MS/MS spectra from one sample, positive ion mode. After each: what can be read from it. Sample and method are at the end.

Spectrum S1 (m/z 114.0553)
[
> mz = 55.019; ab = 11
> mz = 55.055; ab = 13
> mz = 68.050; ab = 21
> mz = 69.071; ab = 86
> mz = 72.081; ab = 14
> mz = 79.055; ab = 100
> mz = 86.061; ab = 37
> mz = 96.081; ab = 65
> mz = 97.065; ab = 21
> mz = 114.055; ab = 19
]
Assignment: Likely formula C5H7NO2 ([M+H]+, ion C5H8NO2+). It comes off at 9 s.

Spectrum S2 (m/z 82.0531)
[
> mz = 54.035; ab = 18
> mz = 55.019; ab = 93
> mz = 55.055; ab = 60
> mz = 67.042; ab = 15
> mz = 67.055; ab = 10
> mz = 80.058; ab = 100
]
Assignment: By mass alone: 54.035 C3H4N+. It comes off at 10 s.

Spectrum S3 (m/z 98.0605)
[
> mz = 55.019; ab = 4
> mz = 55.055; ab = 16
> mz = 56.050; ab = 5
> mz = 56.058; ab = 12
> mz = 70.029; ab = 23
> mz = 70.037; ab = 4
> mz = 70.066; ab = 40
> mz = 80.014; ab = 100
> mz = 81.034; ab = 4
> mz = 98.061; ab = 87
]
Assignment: Ion formula probably C5H8NO+. It comes off at 10 s.

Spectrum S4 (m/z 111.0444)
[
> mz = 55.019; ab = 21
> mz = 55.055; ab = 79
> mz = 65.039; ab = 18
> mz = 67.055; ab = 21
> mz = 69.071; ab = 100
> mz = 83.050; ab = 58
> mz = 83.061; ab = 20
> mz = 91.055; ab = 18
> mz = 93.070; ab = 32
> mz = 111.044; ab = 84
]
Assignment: Likely formula C6H6O2 ([M+H]+, ion C6H7O2+). Confidence 0.85. It comes off at 10 s.
Possible structures (probability): Hydroquinone, Oc1ccc(O)cc1 as [M+H]+, p=0.29; 6-hydroxyhex-4-ynoic acid, O=C(O)CCC#CCO as [M+H-H2O]+, p=0.04; something else, p=0.67
Assigned peaks: 55.019 = C3H3O+ (loss of C3H4O); 55.055 = C4H7+ (loss of C2O2); 65.039 = C5H5+ (loss of CH2O2); 67.055 = C5H7+ (loss of CO2); 83.050 = C5H7O+ (loss of CO); 111.044 = precursor

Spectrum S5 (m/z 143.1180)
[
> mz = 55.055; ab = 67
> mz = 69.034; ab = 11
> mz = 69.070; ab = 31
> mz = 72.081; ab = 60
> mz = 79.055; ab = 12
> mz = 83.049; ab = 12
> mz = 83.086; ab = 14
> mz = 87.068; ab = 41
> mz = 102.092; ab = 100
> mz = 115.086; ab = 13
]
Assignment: Ion formula probably C7H15N2O+. Confidence 0.90. It comes off at 11 s.
Assigned peaks: 55.055 = C4H7+ (loss of C3H8N2O); 69.034 = C4H5O+ (loss of C3H10N2); 69.070 = C5H9+ (loss of C2H6N2O); 72.081 = C4H10N+ (loss of C3H5NO); 79.055 = C6H7+ (loss of CH8N2O); 83.049 = C5H7O+ (loss of C2H8N2); 83.086 = C6H11+ (loss of CH4N2O); 102.092 = C5H12NO+ (loss of C2H3N); 115.086 = C5H11N2O+ (loss of C2H4)

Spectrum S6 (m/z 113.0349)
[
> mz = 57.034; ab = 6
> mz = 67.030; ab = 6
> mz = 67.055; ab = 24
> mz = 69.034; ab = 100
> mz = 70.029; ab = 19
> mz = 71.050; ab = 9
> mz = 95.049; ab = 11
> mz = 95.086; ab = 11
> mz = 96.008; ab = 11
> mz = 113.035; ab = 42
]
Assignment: Tentatively Uracil, O=c1cc[nH]c(=O)[nH]1 (C4H4N2O2, [M+H]+). It comes off at 11 s.

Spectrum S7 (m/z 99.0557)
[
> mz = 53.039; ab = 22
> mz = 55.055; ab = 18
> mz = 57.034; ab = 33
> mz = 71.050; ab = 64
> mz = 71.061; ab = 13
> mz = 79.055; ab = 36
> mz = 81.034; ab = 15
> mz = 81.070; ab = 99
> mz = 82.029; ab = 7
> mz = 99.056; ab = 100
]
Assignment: Ion formula probably C4H7N2O+. Another ion of the same compound would help confirm this. It comes off at 11 s.

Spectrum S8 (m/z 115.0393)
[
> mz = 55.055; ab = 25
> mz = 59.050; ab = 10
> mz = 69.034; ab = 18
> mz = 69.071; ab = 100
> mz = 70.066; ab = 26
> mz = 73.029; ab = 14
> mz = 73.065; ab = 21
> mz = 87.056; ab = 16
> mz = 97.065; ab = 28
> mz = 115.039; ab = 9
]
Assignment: Precursor loses C2H2O to 73.029, CH2O2 to 69.034. By mass alone: 73.029 C3H5O2+, 69.034 C4H5O+, 59.050 C3H7O+, 55.055 C4H7+. It comes off at 11 s.

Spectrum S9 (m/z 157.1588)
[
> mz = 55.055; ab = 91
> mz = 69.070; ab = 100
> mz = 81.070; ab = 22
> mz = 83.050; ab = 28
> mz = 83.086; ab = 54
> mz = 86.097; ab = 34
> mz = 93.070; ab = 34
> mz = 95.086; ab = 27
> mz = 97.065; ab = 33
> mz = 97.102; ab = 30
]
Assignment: By mass alone: 97.102 C7H13+, 86.097 C5H12N+, 83.086 C6H11+, 69.070 C5H9+, 55.055 C4H7+. It comes off at 11 s.

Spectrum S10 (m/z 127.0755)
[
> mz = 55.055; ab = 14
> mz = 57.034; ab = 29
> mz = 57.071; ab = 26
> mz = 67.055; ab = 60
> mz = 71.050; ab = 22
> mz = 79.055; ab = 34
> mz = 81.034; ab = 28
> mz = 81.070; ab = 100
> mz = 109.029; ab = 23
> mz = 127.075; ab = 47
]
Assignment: Likely formula C7H10O2 ([M+H]+, ion C7H11O2+). Confidence 0.84. It comes off at 12 s.
Assigned peaks: 55.055 = C4H7+ (loss of C3H4O2); 57.034 = C3H5O+ (loss of C4H6O); 57.071 = C4H9+ (loss of C3H2O2); 67.055 = C5H7+ (loss of C2H4O2); 71.050 = C4H7O+ (loss of C3H4O); 79.055 = C6H7+ (loss of CH4O2); 81.034 = C5H5O+ (loss of C2H6O); 81.070 = C6H9+ (loss of CH2O2); 127.075 = precursor

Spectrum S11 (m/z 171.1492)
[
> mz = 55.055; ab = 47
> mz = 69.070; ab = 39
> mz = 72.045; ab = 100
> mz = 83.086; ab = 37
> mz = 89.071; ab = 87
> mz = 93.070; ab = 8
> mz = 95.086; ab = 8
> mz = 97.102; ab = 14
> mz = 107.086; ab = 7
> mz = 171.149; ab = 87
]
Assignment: Likely formula C9H18N2O ([M+H]+, ion C9H19N2O+). Confidence 0.88. It comes off at 13 s.
Possible structures for C9H18N2O [M+H]+ (probability): 3-Cyclohexyl-1,1-dimethylurea, CN(C)C(=O)NC1CCCCC1, p=0.24; something else, p=0.76
Assigned peaks: 55.055 = C4H7+; 69.070 = C5H9+; 72.045 = C3H6NO+ (loss of C6H13N); 83.086 = C6H11+ (loss of C3H8N2O); 89.071 = C3H9N2O+ (loss of C6H10); 93.070 = C7H9+ (loss of C2H10N2O); 95.086 = C7H11+ (loss of C2H8N2O); 97.102 = C7H13+ (loss of C2H6N2O); 107.086 = C8H11+ (loss of CH8N2O); 171.149 = precursor

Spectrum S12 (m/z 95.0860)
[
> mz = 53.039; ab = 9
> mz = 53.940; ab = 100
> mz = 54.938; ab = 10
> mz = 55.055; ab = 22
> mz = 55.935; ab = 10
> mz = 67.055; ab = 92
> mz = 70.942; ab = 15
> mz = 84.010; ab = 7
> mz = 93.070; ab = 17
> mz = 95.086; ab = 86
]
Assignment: Ion formula C7H11+; adduct and structure open. This scan alone may not settle the call. It comes off at 13 s.

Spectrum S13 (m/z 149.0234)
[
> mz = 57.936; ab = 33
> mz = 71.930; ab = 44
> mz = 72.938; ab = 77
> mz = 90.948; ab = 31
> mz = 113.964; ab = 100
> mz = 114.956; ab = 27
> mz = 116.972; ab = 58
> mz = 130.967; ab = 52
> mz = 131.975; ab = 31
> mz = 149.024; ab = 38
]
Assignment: Likely inorganic or metal-containing ion. Confidence 0.80. It comes off at 13 s.

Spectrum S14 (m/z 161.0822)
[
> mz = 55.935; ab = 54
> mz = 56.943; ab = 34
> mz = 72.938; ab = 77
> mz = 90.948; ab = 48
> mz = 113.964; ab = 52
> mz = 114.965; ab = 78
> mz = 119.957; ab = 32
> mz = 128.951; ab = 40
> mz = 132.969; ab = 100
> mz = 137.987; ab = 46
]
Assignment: Ion formula probably C8H9N4+. This scan alone may not settle the call. Some main peaks are unassigned, so the spectrum may be mixed. It comes off at 13 s.

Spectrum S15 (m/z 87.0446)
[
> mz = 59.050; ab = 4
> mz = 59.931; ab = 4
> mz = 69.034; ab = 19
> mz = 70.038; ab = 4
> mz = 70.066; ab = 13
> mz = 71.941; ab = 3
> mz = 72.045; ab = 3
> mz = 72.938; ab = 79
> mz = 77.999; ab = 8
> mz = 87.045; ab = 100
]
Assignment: Precursor loses H2O to 69.034. By mass alone: 69.034 C4H5O+. It comes off at 13 s.

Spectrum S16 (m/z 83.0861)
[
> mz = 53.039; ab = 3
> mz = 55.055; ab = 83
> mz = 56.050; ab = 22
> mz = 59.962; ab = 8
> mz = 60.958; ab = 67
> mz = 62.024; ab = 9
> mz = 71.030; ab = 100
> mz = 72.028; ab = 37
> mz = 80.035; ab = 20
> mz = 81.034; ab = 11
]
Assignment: Precursor loses C2H4 to 55.055. By mass alone: 55.055 C4H7+. It comes off at 14 s.

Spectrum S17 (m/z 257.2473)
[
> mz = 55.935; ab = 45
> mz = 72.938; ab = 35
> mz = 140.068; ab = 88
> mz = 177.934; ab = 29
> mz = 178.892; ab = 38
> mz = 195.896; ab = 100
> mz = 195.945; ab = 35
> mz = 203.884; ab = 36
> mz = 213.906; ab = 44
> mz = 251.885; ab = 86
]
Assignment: Likely inorganic or metal-containing ion. Confidence 0.80. It comes off at 14 s.

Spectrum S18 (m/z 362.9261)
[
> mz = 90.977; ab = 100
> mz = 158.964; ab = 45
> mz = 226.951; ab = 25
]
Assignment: Likely inorganic or metal-containing ion. Confidence 0.80. It comes off at 15 s.

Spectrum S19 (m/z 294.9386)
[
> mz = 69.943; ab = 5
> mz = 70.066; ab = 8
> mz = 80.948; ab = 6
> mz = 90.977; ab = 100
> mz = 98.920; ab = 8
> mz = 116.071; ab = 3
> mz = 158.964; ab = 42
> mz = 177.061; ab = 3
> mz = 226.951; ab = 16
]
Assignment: Likely inorganic or metal-containing ion. Confidence 0.80. It comes off at 16 s.

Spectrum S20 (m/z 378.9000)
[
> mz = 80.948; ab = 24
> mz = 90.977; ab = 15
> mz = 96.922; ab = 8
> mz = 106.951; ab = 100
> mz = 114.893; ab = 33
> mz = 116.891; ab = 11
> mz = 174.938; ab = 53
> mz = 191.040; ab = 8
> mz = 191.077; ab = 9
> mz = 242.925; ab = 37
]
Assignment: Likely inorganic or metal-containing ion. Confidence 0.80. It comes off at 16 s.

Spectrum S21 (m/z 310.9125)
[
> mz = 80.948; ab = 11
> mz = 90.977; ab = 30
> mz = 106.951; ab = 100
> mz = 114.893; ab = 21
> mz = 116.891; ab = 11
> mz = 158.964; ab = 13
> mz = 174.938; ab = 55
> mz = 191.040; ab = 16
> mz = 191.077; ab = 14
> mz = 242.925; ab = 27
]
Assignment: Likely inorganic or metal-containing ion. Confidence 0.80. It comes off at 16 s.

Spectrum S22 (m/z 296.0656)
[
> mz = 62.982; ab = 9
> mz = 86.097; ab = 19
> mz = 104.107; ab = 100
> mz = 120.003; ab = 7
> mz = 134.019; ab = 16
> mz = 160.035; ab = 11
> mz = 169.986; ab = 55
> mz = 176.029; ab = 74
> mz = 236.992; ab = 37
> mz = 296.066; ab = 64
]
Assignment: [M+K]+ of C8H20NO6P, probably Glycero-3-phosphocholine, C[N+](C)(C)CCOP(=O)([O-])OCC(O)CO. It comes off at 17 s.

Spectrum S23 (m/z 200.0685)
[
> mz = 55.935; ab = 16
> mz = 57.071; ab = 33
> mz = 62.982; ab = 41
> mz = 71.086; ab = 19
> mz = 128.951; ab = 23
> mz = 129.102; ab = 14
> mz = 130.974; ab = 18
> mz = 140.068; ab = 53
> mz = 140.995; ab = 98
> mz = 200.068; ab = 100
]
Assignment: Ion formula C7H15KNO3+; adduct and structure open. Another ion of the same compound would help confirm this. It comes off at 18 s.

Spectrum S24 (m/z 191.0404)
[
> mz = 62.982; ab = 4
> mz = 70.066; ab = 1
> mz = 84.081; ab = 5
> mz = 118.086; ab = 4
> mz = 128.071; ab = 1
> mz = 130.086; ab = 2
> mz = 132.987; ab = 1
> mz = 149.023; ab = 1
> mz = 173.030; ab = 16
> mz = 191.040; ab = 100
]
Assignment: Precursor loses H2O to 173.030. It comes off at 18 s.

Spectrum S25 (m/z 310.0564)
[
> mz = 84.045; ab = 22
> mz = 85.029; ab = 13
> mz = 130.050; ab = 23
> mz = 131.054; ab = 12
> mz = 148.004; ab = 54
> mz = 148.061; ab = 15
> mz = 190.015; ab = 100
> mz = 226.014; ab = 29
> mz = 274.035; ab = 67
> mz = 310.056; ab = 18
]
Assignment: Likely formula C8H17NO8S ([M+Na]+, ion C8H17NNaO8S+). This scan alone may not settle the call. Confidence 0.80. It comes off at 19 s.
Possible structures for C8H17NO8S [M+Na]+ (probability): O=CC(NCCS(=O)(=O)O)C(O)C(O)C(O)CO (in silico), p=0.13; something else, p=0.87
Assigned peaks: 84.045 = C4H6NO+; 85.029 = C4H5O2+; 130.050 = C5H8NO3+; 131.054 = C6H11OS+; 148.004 = C2H7NNaO3S+; 148.061 = C5H10NO4+; 190.015 = C4H9NNaO4S+; 310.056 = precursor

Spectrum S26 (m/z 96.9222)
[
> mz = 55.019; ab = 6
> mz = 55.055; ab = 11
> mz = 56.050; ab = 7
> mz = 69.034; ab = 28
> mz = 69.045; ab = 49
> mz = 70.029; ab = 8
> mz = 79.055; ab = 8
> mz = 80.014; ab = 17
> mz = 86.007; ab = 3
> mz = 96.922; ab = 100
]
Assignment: Unassigned. It comes off at 22 s.

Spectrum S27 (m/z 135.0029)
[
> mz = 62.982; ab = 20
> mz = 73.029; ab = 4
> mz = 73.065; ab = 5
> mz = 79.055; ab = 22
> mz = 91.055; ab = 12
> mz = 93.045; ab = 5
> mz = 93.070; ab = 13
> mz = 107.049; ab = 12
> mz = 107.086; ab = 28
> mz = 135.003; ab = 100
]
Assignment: No annotation. It comes off at 22 s.

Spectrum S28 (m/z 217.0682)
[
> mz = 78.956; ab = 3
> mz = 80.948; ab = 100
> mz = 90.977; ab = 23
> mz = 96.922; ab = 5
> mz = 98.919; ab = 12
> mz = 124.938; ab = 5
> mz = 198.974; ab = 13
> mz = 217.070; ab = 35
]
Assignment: Likely inorganic or metal-containing ion. Confidence 0.80. It comes off at 23 s.

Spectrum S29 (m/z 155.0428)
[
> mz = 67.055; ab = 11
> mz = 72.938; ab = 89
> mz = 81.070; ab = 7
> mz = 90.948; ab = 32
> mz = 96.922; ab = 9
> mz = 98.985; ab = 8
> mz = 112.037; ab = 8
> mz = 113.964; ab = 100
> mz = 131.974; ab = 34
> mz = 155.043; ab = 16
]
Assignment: Ion formula probably C4H8N2NaO3+. Some main peaks are unassigned, so the spectrum may be mixed. It comes off at 24 s.

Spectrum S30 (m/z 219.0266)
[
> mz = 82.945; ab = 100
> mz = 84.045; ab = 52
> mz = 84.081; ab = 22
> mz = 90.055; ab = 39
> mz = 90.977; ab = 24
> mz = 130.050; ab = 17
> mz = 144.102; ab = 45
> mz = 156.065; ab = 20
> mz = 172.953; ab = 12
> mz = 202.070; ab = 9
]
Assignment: By mass alone: 130.050 C5H8NO3+, 90.055 C3H8NO2+, 84.045 C4H6NO+. It comes off at 24 s.

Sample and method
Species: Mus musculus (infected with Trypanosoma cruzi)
Mass spectrometer: Q Exactive
Preparation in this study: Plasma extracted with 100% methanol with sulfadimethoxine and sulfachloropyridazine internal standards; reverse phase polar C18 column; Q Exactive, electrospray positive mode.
Latitude and longitude as deposited: 35.19 N, 97.44 W
Extract: methanol (100%)
Method: polar C18, positive mode, Q Exactive
Health: acute Chagas disease
Treatment: vehicle
Material: blood plasma
Study: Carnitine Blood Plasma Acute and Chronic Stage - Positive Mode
